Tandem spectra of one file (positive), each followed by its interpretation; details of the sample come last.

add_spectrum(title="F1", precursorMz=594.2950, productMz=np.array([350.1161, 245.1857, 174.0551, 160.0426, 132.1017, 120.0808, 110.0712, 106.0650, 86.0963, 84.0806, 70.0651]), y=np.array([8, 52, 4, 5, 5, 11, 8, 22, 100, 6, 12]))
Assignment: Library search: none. Tentative formulas, best first: C36H40N3O5+ (score 0.34, explains 88%). Low-mass fragments fit 120.0808 C8H10N+, 110.0712 C5H8N3+, 106.0650 C7H8N+, 86.0963 C5H12N+, 84.0806 C5H10N+, 70.0651 C4H8N+. Possible markers: 86.0963 (leucine or isoleucine immonium). Observed at 3.6 min.

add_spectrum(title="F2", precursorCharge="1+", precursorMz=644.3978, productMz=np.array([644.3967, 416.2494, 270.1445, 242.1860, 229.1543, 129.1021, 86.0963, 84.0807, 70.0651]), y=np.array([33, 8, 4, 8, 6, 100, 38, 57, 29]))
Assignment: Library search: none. No confident formula. Low-mass fragments fit 129.1021 C6H13N2O+, 86.0963 C5H12N+, 84.0807 C5H10N+, 70.0651 C4H8N+. Possible markers: 86.0963 (leucine or isoleucine immonium), 84.0807 (lysine or pipecolate immonium), 70.0651 (proline immonium). Observed at 3.7 min.

add_spectrum(title="F3", precursorMz=502.2860, productMz=np.array([302.1698, 284.1964, 284.1606, 260.1600, 243.1330, 242.1492, 215.1387, 201.0863, 185.1279, 157.1332, 147.0765, 136.0754, 120.0809, 110.0712, 102.0548, 86.0963, 84.0807, 84.0443, 83.0603, 72.0807, 70.0651, 60.0445]), y=np.array([10, 6, 8, 8, 6, 7, 71, 8, 11, 8, 7, 7, 9, 23, 6, 99, 7, 17, 7, 53, 100, 7]), ion=["C13H24N3O5+", "C14H26N3O3+", "C13H22N3O4+", "C11H22N3O4+", "C11H19N2O4+", "C11H20N3O3+", "C10H19N2O3+", "C8H13N2O4+", "C9H17N2O2+", "C8H17N2O+", "C5H11N2O3+", "C8H10NO+", "C8H10N+", "C5H8N3+", "C4H8NO2+", "C5H12N+", "C5H10N+", "C4H6NO+", "C4H7N2+", "C4H10N+", "C4H8N+", "C2H6NO+"])
Assignment: C22H40N5O8+; most likely C22H39N5O8 as [M+H]+. No structure assigned. Observed at 3.7 min.

add_spectrum(title="F4", precursorCharge="1+", precursorMz=304.1654, productMz=np.array([304.1651, 287.1385, 259.1439, 205.0965, 188.0705, 170.0598, 159.0915, 144.0807, 142.0647, 132.0807, 130.0650, 116.0705, 98.0598, 72.0807, 55.0544]), y=np.array([10, 64, 5, 4, 6, 21, 100, 41, 6, 51, 20, 7, 7, 24, 5]), ion=["C16H22N3O3+ precursor", "C16H19N2O3+ loss of NH3", "C15H19N2O2+ loss of CH3NO", "C11H13N2O2+ loss of C5H9NO", "C11H10NO2+", "C11H8NO+", "C10H11N2+", "C10H10N+", "C10H8N+", "C9H10N+", "C9H8N+", "C5H10NO2+", "C5H8NO+", "C4H10N+", "C4H7+"])
Assignment: [M+H]+ of C16H21N3O3; probably tryptophylvaline, CC(C)C(NC(=O)C(N)Cc1c[nH]c2ccccc12)C(=O)O or a near isomer. Likely class: Carboxylic acids and derivatives. Observed at 3.7 min.
Structure candidates for C16H21N3O3 [M+H]+, most likely first: tryptophylvaline, CC(C)C(NC(=O)C(N)Cc1c[nH]c2ccccc12)C(=O)O: 75%; other: 25%

add_spectrum(title="F5", precursorCharge="1+", precursorMz=328.2229, productMz=np.array([328.2225, 229.1544, 215.1388, 211.1439, 183.1490, 86.0963, 72.0807, 70.0651]), y=np.array([16, 15, 48, 7, 4, 17, 10, 100]), ion=["C16H30N3O4+ precursor", "C11H21N2O3+ loss of C5H9NO", "C10H19N2O3+", "C11H19N2O2+", "C10H19N2O+", "C5H12N+", "C4H10N+", "C4H8N+"])
Assignment: Tentatively CCC(C)C(NC(=O)C1CCCN1C(=O)C(N)C(C)C)C(=O)O or a related isomer (C16H29N3O4, [M+H]+). Observed at 3.7 min.
Structure candidates for C16H29N3O4 [M+H]+, most likely first: Ile-Pro-Val, CCC(C)C(N)C(=O)N1CCCC1C(=O)NC(C(=O)O)C(C)C: 28%; Leu-Pro-Val, CC(C)CC(N)C(=O)N1CCCC1C(=O)NC(C(=O)O)C(C)C: 10%; CCC(C)C(NC(=O)C1CCCN1C(=O)C(N)C(C)C)C(=O)O: 3%; other: 59%

add_spectrum(title="F6", precursorCharge="1+", precursorMz=332.2178, productMz=np.array([257.1282, 235.1068, 233.1497, 229.1338, 219.1339, 215.1388, 201.1391, 201.1230, 187.1443, 173.1283, 132.1017, 132.0807, 128.1069, 120.0807, 101.0709, 86.0963, 84.0807, 84.0443, 74.0599, 72.0807, 70.0651, 56.0498]), y=np.array([7, 12, 9, 6, 8, 13, 8, 32, 15, 54, 9, 35, 14, 24, 10, 51, 5, 7, 38, 58, 100, 6]), ion=["", "", "C10H21N2O4+ loss of C5H9NO", "C14H17N2O+", "C9H19N2O4+", "C10H19N2O3+", "C13H17N2+", "C9H17N2O3+", "C9H19N2O2+", "C8H17N2O2+", "C6H14NO2+", "C9H10N+", "C7H14NO+", "C8H10N+", "C4H9N2O+", "C5H12N+", "C5H10N+", "C4H6NO+", "C3H8NO+", "C4H10N+", "C4H8N+", "C3H6N+"])
Assignment: C15H30N3O5+; most likely C15H29N3O5 as [M+H]+. No structure assigned. Observed at 3.7 min.
Structure candidates for C15H29N3O5 [M+H]+, most likely first: Thr-Val-Leu, CC(C)CC(NC(=O)C(NC(=O)C(N)C(C)O)C(C)C)C(=O)O: 20%; Thr-Val-Ile, CCC(C)C(NC(=O)C(NC(=O)C(N)C(C)O)C(C)C)C(=O)O: 14%; other: 66%

add_spectrum(title="F7", precursorCharge="1+", precursorMz=869.5082, productMz=np.array([869.5073, 657.3549, 318.1768, 301.1497, 227.1021, 204.1342, 199.1075, 185.1651, 147.1126, 130.0862, 129.1020, 86.0963, 84.0807, 72.0807, 70.0651]), y=np.array([43, 19, 7, 6, 29, 14, 26, 5, 5, 7, 12, 33, 26, 11, 100]), ion=["C39H69N10O12+ precursor", "C28H49N8O10+", "C12H24N5O5+", "", "C10H15N2O4+", "C8H18N3O3+", "C9H15N2O3+", "C10H21N2O+", "C6H15N2O2+", "C6H12NO2+", "C6H13N2O+", "C5H12N+", "C5H10N+", "C4H10N+", "C4H8N+"])
Assignment: C39H69N10O12+; most likely C39H68N10O12 as [M+H]+. No structure assigned. Observed at 3.7 min.

add_spectrum(title="F8", precursorCharge="1+", precursorMz=490.2870, productMz=np.array([490.2867, 373.2074, 345.2121, 288.1908, 260.1236, 242.1129, 203.1022, 185.0919, 175.1074, 171.1127, 157.0970, 143.1178, 141.0657, 130.0862, 112.0755, 86.0963, 75.0552, 74.0599, 72.0807, 70.0651, 69.0698, 56.0496]), y=np.array([11, 36, 40, 8, 35, 28, 15, 50, 14, 22, 8, 43, 22, 38, 12, 100, 10, 44, 19, 20, 9, 8]), ion=["C21H40N5O8+ precursor", "C16H29N4O6+", "C15H29N4O5+", "C13H26N3O4+", "C10H18N3O5+", "C10H16N3O4+", "C8H15N2O4+", "C8H13N2O3+", "C7H15N2O3+", "C8H15N2O2+", "C7H13N2O2+", "C7H15N2O+", "C6H9N2O2+", "C6H12NO2+", "C6H10NO+", "C5H12N+", "C2H7N2O+", "C3H8NO+", "C4H10N+", "C4H8N+", "C5H9+", "C3H6N+"])
Assignment: C21H40N5O8+; most likely C21H39N5O8 as [M+H]+. No structure assigned. Observed at 3.7 min.

add_spectrum(title="F9", precursorCharge="1+", precursorMz=741.3765, productMz=np.array([741.3765, 626.3132, 609.2840, 512.2689, 511.2871, 440.2492, 325.1860, 231.0972, 230.1137, 213.0871, 211.1439, 203.1024, 196.0602, 195.0767, 183.1490, 169.0970, 141.1019, 140.0703, 116.0704, 86.0963, 74.0599, 70.0651]), y=np.array([7, 22, 7, 5, 7, 22, 18, 14, 5, 5, 14, 13, 11, 7, 29, 7, 6, 6, 10, 13, 10, 100]), ion=["C32H53N8O12+ precursor", "C27H44N7O10+", "C22H41N8O12+", "", "", "", "", "C9H15N2O5+", "", "C9H13N2O4+", "C11H19N2O2+", "C8H15N2O4+", "C9H10NO4+", "C9H11N2O3+", "C10H19N2O+", "C8H13N2O2+", "C7H13N2O+", "C7H10NO2+", "C5H10NO2+", "C5H12N+", "C3H8NO+", "C4H8N+"])
Assignment: Tentative composition C32H53N8O12+. Observed at 3.7 min.
Structure candidates for C32H52N8O12 [M+H]+, most likely first: CC(C)CC(NC(=O)C1CCCN1C(=O)C(C)NC(=O)C(CCC(=O)O)NC(=O)C(N)C(C)O)C(=O)NC(CC(N)=O)C(=O)N1CCCC1C(=O)O (in silico): 12%; other: 88%

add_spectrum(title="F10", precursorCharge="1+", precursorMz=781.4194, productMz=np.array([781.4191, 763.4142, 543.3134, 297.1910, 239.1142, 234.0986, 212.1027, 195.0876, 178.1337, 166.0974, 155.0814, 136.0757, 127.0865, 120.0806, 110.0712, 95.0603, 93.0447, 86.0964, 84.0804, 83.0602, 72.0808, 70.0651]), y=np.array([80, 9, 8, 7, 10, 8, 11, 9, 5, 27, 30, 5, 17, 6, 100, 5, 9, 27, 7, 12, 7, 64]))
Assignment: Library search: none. No confident formula. Low-mass fragments fit 166.0974 C8H12N3O+, 155.0814 C7H11N2O2+, 136.0757 C8H10NO+, 127.0865 C6H11N2O+, 120.0806 C8H10N+, 110.0712 C5H8N3+, 95.0603 C5H7N2+, 93.0447 C5H5N2+, 86.0964 C5H12N+, 84.0804 C5H10N+, 83.0602 C4H7N2+, 72.0808 C4H10N+, 70.0651 C4H8N+. Possible markers: 110.0712 (histidine immonium), 86.0964 (leucine or isoleucine immonium), 70.0651 (proline immonium). Observed at 3.7 min.

add_spectrum(title="F11", precursorMz=510.3032, productMz=np.array([510.3029, 361.1976, 260.1592, 251.1497, 242.1495, 223.1550, 185.0808, 178.1337, 138.0659, 120.0805, 110.0712, 95.0603, 93.0446, 86.0963, 84.0807, 84.0443, 83.0602, 70.0651]), y=np.array([36, 8, 4, 31, 7, 20, 6, 20, 6, 5, 100, 7, 6, 24, 6, 5, 8, 12]), ion=["C23H40N7O6+ precursor", "C17H25N6O3+", "", "", "C11H20N3O3+", "C11H19N4O+", "C9H13O4+", "C10H16N3+", "C6H8N3O+", "C8H10N+", "C5H8N3+", "C5H7N2+", "C5H5N2+", "C5H12N+", "C5H10N+", "C4H6NO+", "C4H7N2+", "C4H8N+"])
Assignment: C23H40N7O6+; most likely C23H39N7O6 as [M+H]+. No structure assigned. Observed at 3.7 min.

add_spectrum(title="F12", precursorCharge="1+", precursorMz=360.2127, productMz=np.array([243.1334, 229.1178, 215.1387, 201.1230, 197.1277, 189.1232, 183.1128, 171.1125, 143.1178, 132.1019, 120.0807, 118.0861, 102.0549, 86.0963, 84.0443, 72.0807, 70.0651]), y=np.array([33, 20, 24, 9, 5, 4, 9, 5, 8, 4, 5, 6, 13, 100, 13, 47, 14]), ion=["C11H19N2O4+", "C10H17N2O4+", "C10H19N2O3+", "C9H17N2O3+", "C10H17N2O2+", "C8H17N2O3+", "C9H15N2O2+", "C8H15N2O2+", "C7H15N2O+", "C6H14NO2+", "C8H10N+", "C5H12NO2+", "C4H8NO2+", "C5H12N+", "C4H6NO+", "C4H10N+", "C4H8N+"])
Assignment: C16H30N3O6+; most likely C16H29N3O6 as [M+H]+. No structure assigned. Observed at 3.7 min.
Structure candidates for C16H29N3O6 [M+H]+, most likely first: Val-Glu-Ile, CCC(C)C(NC(=O)C(CCC(=O)O)NC(=O)C(N)C(C)C)C(=O)O: 7%; Glu-Val-Ile, CCC(C)C(NC(=O)C(NC(=O)C(N)CCC(=O)O)C(C)C)C(=O)O: 3%; other: 90%

add_spectrum(title="F13", precursorCharge="1+", precursorMz=213.1230, productMz=np.array([213.1232, 116.0705, 86.0964, 70.0651]), y=np.array([25, 17, 5, 100]), ion=["C10H17N2O3+ precursor", "C5H10NO2+ loss of C5H7NO", "C5H12N+", "C4H8N+"])
Assignment: Tentatively Pro-Pro, O=C(O)C1CCCN1C(=O)C1CCCN1 or a related isomer (C10H16N2O3, [M+H]+). Observed at 3.8 min.
Structure candidates for C10H16N2O3 [M+H]+, most likely first: Pro-Pro, O=C(O)C1CCCN1C(=O)C1CCCN1: 60%; other: 40%

add_spectrum(title="F14", precursorCharge="1+", precursorMz=471.1364, productMz=np.array([333.0895, 312.1009, 295.0747, 278.0481, 277.0637, 259.0710, 249.0691, 213.0665, 201.0656, 191.0814, 173.0708, 160.0425, 146.0600, 130.0651, 118.0650, 114.0372, 110.0711, 106.0650, 87.0262, 86.0962, 75.0263, 70.0651]), y=np.array([14, 31, 5, 6, 6, 5, 7, 4, 5, 27, 7, 22, 12, 4, 14, 14, 4, 100, 8, 5, 4, 13]), ion=["", "C13H18N3O4S+", "C13H15N2O4S+", "", "", "", "C12H13N2O2S+", "", "", "C10H11N2O2+", "C10H9N2O+", "C6H10NO2S+", "C9H8NO+", "C9H8N+", "C8H8N+", "C5H8NS+", "C5H8N3+", "C7H8N+", "C4H7S+", "C5H12N+", "C3H7S+", "C4H8N+"])
Assignment: C19H27N4O6S2+; most likely C19H26N4O6S2 as [M+H]+. No structure assigned. Observed at 3.8 min.
Structure candidates for C19H26N4O6S2 [M+H]+, most likely first: CC1(C)SC(C(NC(=O)C(N)c2ccccc2)C(=O)NC(CS)C(=O)O)NC1C(=O)O (in silico): 19%; other: 81%

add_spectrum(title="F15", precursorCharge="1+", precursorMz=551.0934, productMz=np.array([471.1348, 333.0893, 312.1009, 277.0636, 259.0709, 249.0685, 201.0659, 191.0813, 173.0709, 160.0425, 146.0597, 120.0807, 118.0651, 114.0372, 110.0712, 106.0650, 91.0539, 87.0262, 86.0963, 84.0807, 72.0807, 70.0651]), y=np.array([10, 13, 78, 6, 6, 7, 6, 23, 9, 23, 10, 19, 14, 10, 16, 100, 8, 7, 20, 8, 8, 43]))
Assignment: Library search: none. No confident formula. Low-mass fragments fit 120.0807 C8H10N+, 118.0651 C8H8N+, 110.0712 C5H8N3+, 106.0650 C7H8N+, 91.0539 C7H7+, 86.0963 C5H12N+, 84.0807 C5H10N+, 72.0807 C4H10N+, 70.0651 C4H8N+. Possible markers: 120.0807 (phenylalanine immonium), 110.0712 (histidine immonium), 86.0963 (leucine or isoleucine immonium). Observed at 3.8 min.

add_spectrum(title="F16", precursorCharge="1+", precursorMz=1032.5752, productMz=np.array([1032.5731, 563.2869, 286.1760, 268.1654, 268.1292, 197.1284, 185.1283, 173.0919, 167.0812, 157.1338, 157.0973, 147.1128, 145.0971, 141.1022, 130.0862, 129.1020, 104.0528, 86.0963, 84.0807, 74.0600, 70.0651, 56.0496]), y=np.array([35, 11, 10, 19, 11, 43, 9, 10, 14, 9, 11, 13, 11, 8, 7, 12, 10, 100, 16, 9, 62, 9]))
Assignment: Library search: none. No confident formula. Low-mass fragments fit 173.0919 C7H13N2O3+, 167.0812 C8H11N2O2+, 157.1338 C8H17N2O+, 157.0973 C7H13N2O2+, 147.1128 C6H15N2O2+, 145.0971 C6H13N2O2+, 141.1022 C7H13N2O+, 130.0862 C6H12NO2+, 129.1020 C6H13N2O+, 86.0963 C5H12N+, 84.0807 C5H10N+, 74.0600 C3H8NO+, 70.0651 C4H8N+, 56.0496 C3H6N+. Possible markers: 86.0963 (leucine or isoleucine immonium), 84.0807 (lysine or pipecolate immonium), 70.0651 (proline immonium). Observed at 3.8 min.

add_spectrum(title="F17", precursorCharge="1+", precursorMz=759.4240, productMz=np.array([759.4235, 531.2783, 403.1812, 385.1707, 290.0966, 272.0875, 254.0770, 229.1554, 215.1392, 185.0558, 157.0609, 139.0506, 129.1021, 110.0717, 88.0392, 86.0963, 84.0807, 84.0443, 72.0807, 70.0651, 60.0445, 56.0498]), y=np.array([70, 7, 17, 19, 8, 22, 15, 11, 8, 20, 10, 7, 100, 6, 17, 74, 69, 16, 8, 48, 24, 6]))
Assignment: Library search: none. No confident formula. Low-mass fragments fit 157.0609 C6H9N2O3+, 139.0506 C6H7N2O2+, 129.1021 C6H13N2O+, 88.0392 C3H6NO2+, 86.0963 C5H12N+, 84.0807 C5H10N+, 84.0443 C4H6NO+, 72.0807 C4H10N+, 70.0651 C4H8N+, 60.0445 C2H6NO+, 56.0498 C3H6N+. Possible markers: 86.0963 (leucine or isoleucine immonium), 84.0807 (lysine or pipecolate immonium), 84.0443 (glutamate or glutamine fragment). Observed at 3.8 min.

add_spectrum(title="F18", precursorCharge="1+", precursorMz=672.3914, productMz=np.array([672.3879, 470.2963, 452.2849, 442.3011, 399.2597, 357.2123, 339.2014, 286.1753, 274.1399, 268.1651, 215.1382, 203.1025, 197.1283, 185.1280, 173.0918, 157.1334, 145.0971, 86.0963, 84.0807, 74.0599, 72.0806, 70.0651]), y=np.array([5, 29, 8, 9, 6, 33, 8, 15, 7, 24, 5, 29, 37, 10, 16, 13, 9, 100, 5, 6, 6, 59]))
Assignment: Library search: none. No confident formula. Low-mass fragments fit 173.0918 C7H13N2O3+, 157.1334 C8H17N2O+, 145.0971 C6H13N2O2+, 86.0963 C5H12N+, 84.0807 C5H10N+, 74.0599 C3H8NO+, 72.0806 C4H10N+, 70.0651 C4H8N+. Possible markers: 86.0963 (leucine or isoleucine immonium), 70.0651 (proline immonium). Observed at 3.8 min.

add_spectrum(title="F19", precursorCharge="1+", precursorMz=463.2553, productMz=np.array([445.2635, 346.1420, 287.0545, 247.0744, 221.1279, 217.1543, 215.1389, 176.1068, 133.0858, 120.0807, 104.0527, 89.0596, 86.0963, 72.0807, 70.0651, 61.0108, 56.0497]), y=np.array([4, 7, 37, 14, 4, 7, 89, 12, 7, 29, 13, 12, 10, 29, 100, 5, 6]), ion=["", "", "", "C17H11O2+", "C12H17N2O2+", "C10H21N2O3+", "C10H19N2O3+", "C11H14NO+", "", "C8H10N+", "", "", "C5H12N+", "C4H10N+", "C4H8N+", "", "C3H6N+"])
Assignment: Tentative composition C23H35N4O6+. Observed at 3.8 min.
Structure candidates for C23H34N4O6 [M+H]+, most likely first: CC(C)C(NC(=O)C1CCCN1C(=O)C(Cc1ccccc1)NC(=O)C(N)CCO)C(=O)O (in silico): 6%; CC(C)C(NC(=O)C1CCCN1C(=O)C(NC(=O)C(N)Cc1ccccc1)C(C)O)C(=O)O (in silico): 4%; other: 90%

add_spectrum(title="F20", precursorCharge="1+", precursorMz=380.2177, productMz=np.array([362.2075, 261.1594, 249.1231, 235.1083, 233.1646, 120.0807, 86.0963, 72.0807]), y=np.array([7, 13, 4, 11, 32, 100, 54, 9]), ion=["C19H28N3O4+ loss of H2O", "C15H21N2O2+", "C13H17N2O3+", "C12H15N2O3+", "C14H21N2O+", "C8H10N+", "C5H12N+", "C4H10N+"])
Assignment: Tentatively Leu-Phe-Thr, CC(C)CC(N)C(=O)NC(Cc1ccccc1)C(=O)NC(C(=O)O)C(C)O or a related isomer (C19H29N3O5, [M+H]+). Likely class: Polypeptides. Observed at 3.8 min.
Structure candidates for C19H29N3O5 [M+H]+, most likely first: Ile-Phe-Thr, CCC(C)C(N)C(=O)NC(Cc1ccccc1)C(=O)NC(C(=O)O)C(C)O: 22%; Leu-Phe-Thr, CC(C)CC(N)C(=O)NC(Cc1ccccc1)C(=O)NC(C(=O)O)C(C)O: 19%; other: 59%

add_spectrum(title="F21", precursorCharge="1+", precursorMz=392.2176, productMz=np.array([392.2172, 261.1229, 233.1283, 229.1544, 136.0757, 119.0490, 86.0962, 70.0651]), y=np.array([17, 10, 9, 48, 25, 4, 4, 100]), ion=["C20H30N3O5+ precursor", "C14H17N2O3+", "C13H17N2O2+", "C11H21N2O3+", "C8H10NO+", "C8H7O+", "C5H12N+", "C4H8N+"])
Assignment: Tentatively Tyr-Pro-Ile, CCC(C)C(NC(=O)C1CCCN1C(=O)C(N)Cc1ccc(O)cc1)C(=O)O or a related isomer (C20H29N3O5, [M+H]+). Observed at 3.8 min.
Structure candidates for C20H29N3O5 [M+H]+, most likely first: Tyr-Pro-Ile, CCC(C)C(NC(=O)C1CCCN1C(=O)C(N)Cc1ccc(O)cc1)C(=O)O: 19%; Tyr-Pro-Leu, CC(C)CC(NC(=O)C1CCCN1C(=O)C(N)Cc1ccc(O)cc1)C(=O)O: 18%; other: 63%

add_spectrum(title="F22", precursorCharge="1+", precursorMz=493.2806, productMz=np.array([493.2802, 464.2533, 450.2374, 322.1429, 265.0854, 251.0698, 229.2020, 212.1752, 155.1177, 146.0361, 145.0283, 129.1385, 120.0569, 119.0491, 117.0334, 113.0709, 112.1120, 100.0756, 98.0964, 86.0963, 84.0807, 70.0651]), y=np.array([100, 4, 3, 4, 34, 14, 6, 4, 26, 7, 6, 4, 27, 29, 5, 5, 11, 9, 13, 5, 10, 3]), ion=["C28H37N4O4+ precursor", "C27H34N3O4+ loss of CH3N", "C26H32N3O4+ loss of C2H5N", "C20H20NO3+", "C17H13O3+", "C16H11O3+", "C11H25N4O+", "C11H22N3O+", "C8H15N2O+", "C9H6O2+•", "C9H5O2+", "C7H17N2+", "C8H8O+•", "C8H7O+", "C8H5O+", "C5H9N2O+", "C7H14N+", "C5H10NO+", "C6H12N+", "C5H12N+", "C5H10N+", "C4H8N+"])
Assignment: C28H37N4O4+; most likely C28H36N4O4 as [M+H]+. No structure assigned. Observed at 3.8 min.
Structure candidates for C28H36N4O4 [M+H]+, most likely first: O=C1C2c3cc(ccc3OC2c2ccc(O)cc2)C2CC(O)=NCCCN1CCCCNCCCN2: 24%; O=C1CC2NCCCNCCCCN(CCCN1)C(=O)C=Cc1ccc(O)c(c1)Oc1ccc2cc1: 20%; O=C1CC2NCCCNCCCCN(CCCN1)C(=O)C1c3c(cccc32)OC1c1ccc(O)cc1: 6%; O=C1CC2NCCCCNCCCN(CCCN1)C(=O)C1c3cc2ccc3OC1c1ccc(O)cc1: 3%; other: 47%

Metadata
Source: Mus musculus
Instrument: Q Exactive
Material: cecum
Extract: 70% methanol
Dataset: BAAT knockout mouse metabolome
Keywords: Mouse, bile acid, BAAT
Repository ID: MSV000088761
